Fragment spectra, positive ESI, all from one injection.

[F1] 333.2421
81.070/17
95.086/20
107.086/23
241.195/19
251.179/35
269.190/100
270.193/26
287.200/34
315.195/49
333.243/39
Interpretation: Likely formula C21H32O3 ([M+H]+, ion C21H33O3+). Class: Steroids and steroid derivatives. Confidence 0.71. Observed at 3.8 min.
Ranked candidates for C21H32O3 [M+H]+: Alfaxalone, CC(=O)C1CCC2C3CCC4CC(O)CCC4(C)C3C(=O)CC12C: 0.14; 5beta-dihydrodeoxycorticosterone, CC12CCC(=O)CC1CCC1C2CCC2(C)C(C(=O)CO)CCC12: 0.10; CC(O)C1CCC2C3C(=O)C=C4CC(O)CCC4(C)C3CCC12C: 0.07; oxymetholone, CC12CC(=CO)C(=O)CC1CCC1C2CCC2(C)C1CCC2(C)O: 0.05; not listed: 0.64
Peak formulas, by exact mass: 81.070 C6H9+; 95.086 C7H11+; 107.086 C8H11+; 241.195 C18H25+ (loss of C3H8O3); 251.179 C19H23+ (loss of C2H10O3); 269.190 C19H25O+ (loss of C2H8O2); 287.200 C19H27O2+ (loss of C2H6O); 333.243 precursor

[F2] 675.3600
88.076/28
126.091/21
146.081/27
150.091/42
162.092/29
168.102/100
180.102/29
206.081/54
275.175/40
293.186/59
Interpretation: Small ions: 146.081 C6H12NO3+, 88.076 C4H10NO+. Formula: undetermined. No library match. Observed at 3.8 min.

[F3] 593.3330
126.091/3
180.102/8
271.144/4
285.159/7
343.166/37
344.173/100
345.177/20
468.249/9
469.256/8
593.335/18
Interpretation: Likely formula C33H44N4O6 ([M+H]+, ion C33H45N4O6+). Class: Tetrapyrroles and derivatives. Confidence 0.73. Observed at 3.8 min.
Ranked candidates for C33H44N4O6 [M+H]+: CCC1=C(C)C(Cc2[nH]c(C=C3N=C(CC4NC(=O)C(C)C4CC)C(C)=C3CCC(=O)O)c(CCC(=O)O)c2C)NC1=O (in silico): 0.16; not listed: 0.84
Peak formulas, by exact mass: 180.102 C10H14NO2+; 285.159 C17H21N2O2+; 343.166 C19H23N2O4+; 344.173 C19H24N2O4+•; 468.249 C26H34N3O5+; 469.256 C28H37O6+; 593.335 precursor

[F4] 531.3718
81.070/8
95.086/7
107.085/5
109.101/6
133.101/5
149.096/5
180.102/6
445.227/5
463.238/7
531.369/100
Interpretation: Small ions: 109.101 C8H13+, 107.085 C8H11+, 95.086 C7H11+, 81.070 C6H9+. Formula: undetermined. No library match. Observed at 3.8 min.

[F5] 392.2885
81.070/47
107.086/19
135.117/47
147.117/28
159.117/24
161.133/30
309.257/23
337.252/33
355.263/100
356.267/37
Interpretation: Tentative composition C24H39O4+. Class: Steroids and steroid derivatives. What was isolated is the M+1 isotope of that ion. Confidence 0.89. Observed at 3.7 min.

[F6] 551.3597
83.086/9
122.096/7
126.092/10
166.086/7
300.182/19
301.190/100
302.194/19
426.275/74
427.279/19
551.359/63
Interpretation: Tentative composition C32H47N4O4+. Confidence 0.50. Observed at 3.7 min.
Peak formulas, by exact mass: 83.086 C6H11+; 122.096 C8H12N+; 126.092 C7H12NO+; 166.086 C9H12NO2+; 300.182 C18H24N2O2+•; 301.190 C18H25N2O2+; 426.275 C25H36N3O3+; 551.359 precursor

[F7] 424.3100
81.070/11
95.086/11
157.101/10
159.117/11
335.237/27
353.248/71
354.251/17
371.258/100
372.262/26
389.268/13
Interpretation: Small ions: 159.117 C12H15+, 157.101 C12H13+, 95.086 C7H11+, 81.070 C6H9+. Formula: undetermined. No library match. Observed at 3.7 min.

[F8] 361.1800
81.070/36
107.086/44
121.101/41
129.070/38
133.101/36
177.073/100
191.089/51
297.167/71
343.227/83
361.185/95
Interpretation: Small ions: 129.070 C10H9+, 107.086 C8H11+, 81.070 C6H9+. Formula: undetermined. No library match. Observed at 3.6 min.

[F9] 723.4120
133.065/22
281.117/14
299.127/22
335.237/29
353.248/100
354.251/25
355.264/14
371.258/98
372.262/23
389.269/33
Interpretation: Formula: undetermined. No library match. Observed at 3.7 min.

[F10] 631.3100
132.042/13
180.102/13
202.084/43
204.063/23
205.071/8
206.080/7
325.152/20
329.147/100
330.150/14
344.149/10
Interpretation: Tentative composition C33H44N4NaO7+. Confidence 0.51. Observed at 3.6 min.
Ranked candidates for C33H44N4O7 [M+Na]+: CCC1=C(C)C(Cc2[nH]c(Cc3[nH]c(CC4NC(=O)C(C)=C4CCO)c(C)c3CCC(=O)O)c(CCC(=O)O)c2C)NC1=O: 0.25; not listed: 0.75
Peak formulas, by exact mass: 132.042 C6H7NNaO+; 180.102 C10H14NO2+; 202.084 C10H13NNaO2+; 204.063 C9H11NNaO3+; 206.080 C9H13NNaO3+

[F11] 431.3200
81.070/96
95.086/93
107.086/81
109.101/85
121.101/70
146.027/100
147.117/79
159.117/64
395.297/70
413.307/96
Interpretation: Small ions: 159.117 C12H15+, 147.117 C11H15+, 109.101 C8H13+, 107.086 C8H11+, 95.086 C7H11+, 81.070 C6H9+. Formula: undetermined. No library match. Observed at 3.8 min.

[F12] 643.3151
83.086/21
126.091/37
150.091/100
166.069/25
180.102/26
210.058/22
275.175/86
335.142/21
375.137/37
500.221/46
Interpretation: Likely formula C33H46N4O7S ([M+H]+, ion C33H47N4O7S+). Confidence 0.75. Observed at 3.8 min.
Peak formulas, by exact mass: 83.086 C6H11+; 126.091 C7H12NO+; 150.091 C9H12NO+; 166.069 C9H12NS+; 180.102 C10H14NO2+; 210.058 C10H12NO2S+; 275.175 C16H23N2O2+; 375.137 C19H23N2O4S+; 500.221 C26H34N3O5S+

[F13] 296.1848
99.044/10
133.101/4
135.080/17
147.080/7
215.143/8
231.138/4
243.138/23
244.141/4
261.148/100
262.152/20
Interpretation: Tentative composition C16H26NO4+. Confidence 0.52. Observed at 3.7 min.
Peak formulas, by exact mass: 99.044 C5H7O2+; 135.080 C9H11O+; 147.080 C10H11O+; 215.143 C15H19O+ (loss of CH7NO3); 243.138 C16H19O2+ (loss of 2 H2O + NH3); 261.148 C16H21O3+ (loss of H2O + NH3)

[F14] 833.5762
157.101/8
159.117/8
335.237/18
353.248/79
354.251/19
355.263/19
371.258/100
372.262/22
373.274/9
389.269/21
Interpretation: Small ions: 159.117 C12H15+, 157.101 C12H13+. Formula: undetermined. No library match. Observed at 3.7 min.

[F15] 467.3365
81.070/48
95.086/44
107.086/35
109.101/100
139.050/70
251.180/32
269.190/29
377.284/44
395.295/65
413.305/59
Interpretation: Tentative composition C27H47O6+. Confidence 0.50. Observed at 3.6 min.
Peak formulas, by exact mass: 81.070 C6H9+; 95.086 C7H11+; 107.086 C8H11+; 109.101 C8H13+; 251.180 C19H23+; 377.284 C27H37O+ (loss of H10O5); 395.295 C27H39O2+ (loss of H8O4); 413.305 C27H41O3+ (loss of 3 H2O)

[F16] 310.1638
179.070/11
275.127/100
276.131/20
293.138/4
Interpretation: Tentative composition C16H24NO5+. Confidence 0.60. Observed at 3.8 min.
Peak formulas, by exact mass: 179.070 C10H11O3+; 275.127 C16H19O4+ (loss of H2O + NH3); 293.138 C16H21O5+ (loss of NH3)

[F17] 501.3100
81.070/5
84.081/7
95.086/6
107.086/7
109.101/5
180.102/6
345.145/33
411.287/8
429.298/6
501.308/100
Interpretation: Small ions: 109.101 C8H13+, 107.086 C8H11+, 95.086 C7H11+, 84.081 C5H10N+, 81.070 C6H9+. Commonly read as 84.081 (lysine or pipecolate immonium), though other structures fit. Formula: undetermined. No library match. Observed at 3.6 min.

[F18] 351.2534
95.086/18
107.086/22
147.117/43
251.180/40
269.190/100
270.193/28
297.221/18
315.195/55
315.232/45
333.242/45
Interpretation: Likely formula C21H34O4 ([M+H]+, ion C21H35O4+). Confidence 0.88. Observed at 3.8 min.
Ranked candidates for C21H34O4 [M+H]+: Tetrahydrocorticosterone, CC12CC(O)C3C(CCC4CC(O)CCC43C)C1CCC2C(=O)CO: 0.22; Pregnanetriolone, CC(O)C1(O)CCC2C3CCC4CC(O)CCC4(C)C3C(=O)CC21C: 0.11; not listed: 0.67
Peak formulas, by exact mass: 95.086 C7H11+; 107.086 C8H11+; 147.117 C11H15+; 251.180 C19H23+; 269.190 C19H25O+ (loss of C2H10O3); 297.221 C21H29O+ (loss of 3 H2O); 315.232 C21H31O2+ (loss of 2 H2O); 333.242 C21H33O3+ (loss of H2O)

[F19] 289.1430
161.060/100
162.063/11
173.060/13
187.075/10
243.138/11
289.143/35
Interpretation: [M+H]+ of C17H20O4; best candidate, uncertain: CC1(C(=O)O)CCCC2(C)c3ccc(O)cc3C(=O)CC12. Class: Prenol lipids. Confidence 0.65. Observed at 3.8 min.
Ranked candidates for C17H20O4 [M+H]+: CC1(C(=O)O)CCCC2(C)c3ccc(O)cc3C(=O)CC12: 0.65; CC1(C(=O)O)CCCC2(C)c3cc(O)ccc3C(=O)CC12 (in silico): 0.03; not listed: 0.32
Peak formulas, by exact mass: 161.060 C10H9O2+; 173.060 C11H9O2+; 187.075 C12H11O2+; 243.138 C16H19O2+ (loss of CH2O2); 289.143 precursor

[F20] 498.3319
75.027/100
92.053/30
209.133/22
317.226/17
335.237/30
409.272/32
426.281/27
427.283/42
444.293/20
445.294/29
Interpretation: Formula: undetermined. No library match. Observed at 3.6 min.

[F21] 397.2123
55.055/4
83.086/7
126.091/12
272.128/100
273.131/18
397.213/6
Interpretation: Tentative composition C23H29N2O4+. Confidence 0.67. Observed at 3.8 min.
Peak formulas, by exact mass: 83.086 C6H11+; 126.091 C7H12NO+; 272.128 C16H18NO3+; 397.213 precursor

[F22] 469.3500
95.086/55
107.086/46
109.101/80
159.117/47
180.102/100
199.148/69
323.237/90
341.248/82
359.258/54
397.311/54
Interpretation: Likely formula C27H48O6 ([M+H]+, ion C27H49O6+). This scan alone may not settle the call. Confidence 0.73. Observed at 3.8 min.
Peak formulas, by exact mass: 95.086 C7H11+; 107.086 C8H11+; 109.101 C8H13+; 159.117 C12H15+; 199.148 C15H19+; 397.311 C27H41O2+ (loss of H8O4)

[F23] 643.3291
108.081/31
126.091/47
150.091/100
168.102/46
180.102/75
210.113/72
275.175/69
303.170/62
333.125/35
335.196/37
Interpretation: Small ions: 108.081 C7H10N+. Formula: undetermined. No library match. Observed at 3.7 min.

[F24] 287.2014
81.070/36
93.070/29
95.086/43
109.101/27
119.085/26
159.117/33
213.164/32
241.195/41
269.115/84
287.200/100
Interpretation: The ion is C19H27O2+. Confidence 1.00. Observed at 3.6 min.
Peak formulas, by exact mass: 81.070 C6H9+; 93.070 C7H9+; 95.086 C7H11+; 109.101 C8H13+; 119.085 C9H11+; 159.117 C12H15+; 213.164 C16H21+ (loss of C3H6O2); 241.195 C18H25+ (loss of CH2O2); 287.200 precursor

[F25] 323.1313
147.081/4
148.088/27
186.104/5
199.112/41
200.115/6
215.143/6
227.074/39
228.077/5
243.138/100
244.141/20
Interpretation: Tentative formulas, best first: C17H23O4S+, score 0.57. Top candidate: [M+H]+ of C17H22O4S. Assuming C17H23O4S+: main product ions: 243.138 C16H19O2+, 227.074 C11H15O3S+, 215.143 C15H19O+, 199.112 C14H15O+, 147.081 C10H11O+. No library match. Observed at 3.8 min.

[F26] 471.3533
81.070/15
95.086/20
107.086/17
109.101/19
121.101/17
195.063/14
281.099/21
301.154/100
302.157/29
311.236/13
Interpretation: Tentative composition C24H47N4O5+. This spectrum alone may not be enough to confirm it. Confidence 0.74. Observed at 3.6 min.
Ranked candidates for C24H46N4O5 [M+H]+: NCCCCCCNC(=O)CCCCC(=O)NCCCCCCNC(=O)CCCCC(=O)O: 0.33; not listed: 0.67
Peak formulas, by exact mass: 81.070 C6H9+; 95.086 C7H11+; 107.086 C8H11+; 109.101 C8H13+; 195.063 C8H9N3O3+•; 311.236 C22H31O+

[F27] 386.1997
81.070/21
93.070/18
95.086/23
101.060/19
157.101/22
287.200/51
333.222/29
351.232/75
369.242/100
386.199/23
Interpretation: Small ions: 157.101 C12H13+, 95.086 C7H11+, 93.070 C7H9+, 81.070 C6H9+. Formula: undetermined. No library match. Observed at 3.8 min.

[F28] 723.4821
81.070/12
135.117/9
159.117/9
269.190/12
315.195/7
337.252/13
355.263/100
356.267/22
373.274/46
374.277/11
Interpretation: Tentative composition C42H68NaO8+. This ion alone may not settle the call. Confidence 0.68. Observed at 3.8 min.
Peak formulas, by exact mass: 81.070 C6H9+; 135.117 C10H15+; 159.117 C12H15+; 269.190 C19H25O+; 355.263 C24H35O2+

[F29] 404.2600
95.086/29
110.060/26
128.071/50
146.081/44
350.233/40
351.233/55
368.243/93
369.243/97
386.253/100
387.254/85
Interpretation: Small ions: 146.081 C6H12NO3+, 95.086 C7H11+. Formula: undetermined. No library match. Observed at 3.7 min.

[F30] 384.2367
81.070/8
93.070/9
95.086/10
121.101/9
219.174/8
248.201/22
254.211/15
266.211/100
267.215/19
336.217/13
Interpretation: Tentative composition C20H34NO6+. Confidence 0.76. Observed at 3.6 min.
Peak formulas, by exact mass: 81.070 C6H9+; 93.070 C7H9+; 95.086 C7H11+; 219.174 C15H23O+; 248.201 C16H26NO+; 254.211 C15H28NO2+; 266.211 C16H28NO2+; 336.217 C19H30NO4+ (loss of CH4O2)

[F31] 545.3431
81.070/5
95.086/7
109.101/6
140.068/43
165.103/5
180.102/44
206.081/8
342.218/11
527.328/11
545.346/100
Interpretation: Small ions: 109.101 C8H13+, 95.086 C7H11+, 81.070 C6H9+. Formula: undetermined. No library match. Observed at 3.7 min.

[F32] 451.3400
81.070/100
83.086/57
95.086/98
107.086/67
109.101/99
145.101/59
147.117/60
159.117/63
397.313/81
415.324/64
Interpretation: Likely formula C27H46O5 ([M+H]+, ion C27H47O5+). Class: Steroids and steroid derivatives. Confidence 0.71. Observed at 3.8 min.
Peak formulas, by exact mass: 81.070 C6H9+; 83.086 C6H11+; 95.086 C7H11+; 107.086 C8H11+; 109.101 C8H13+; 145.101 C11H13+; 147.117 C11H15+; 159.117 C12H15+; 397.313 C27H41O2+ (loss of 3 H2O); 415.324 C27H43O3+ (loss of 2 H2O)

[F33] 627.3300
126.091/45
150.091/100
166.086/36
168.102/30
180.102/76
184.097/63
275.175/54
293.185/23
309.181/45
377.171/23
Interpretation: Formula: undetermined. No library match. Observed at 3.9 min.

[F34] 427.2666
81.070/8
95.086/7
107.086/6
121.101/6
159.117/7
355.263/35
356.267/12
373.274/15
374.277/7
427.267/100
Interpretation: The ion is C21H40NaO7+. Class: Fatty Acyls. This ion alone may not settle the call. Confidence 0.95. Observed at 3.7 min.
Peak formulas, by exact mass: 81.070 C6H9+; 95.086 C7H11+; 107.086 C8H11+; 159.117 C12H15+; 427.267 precursor

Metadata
Source: Rattus norvegicus
MS platform: Q Exactive
Study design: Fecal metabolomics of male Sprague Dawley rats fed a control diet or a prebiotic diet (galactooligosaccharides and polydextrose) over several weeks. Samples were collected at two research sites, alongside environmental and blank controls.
This injection: material: feces
Dataset: ONR RatStudy
Accession: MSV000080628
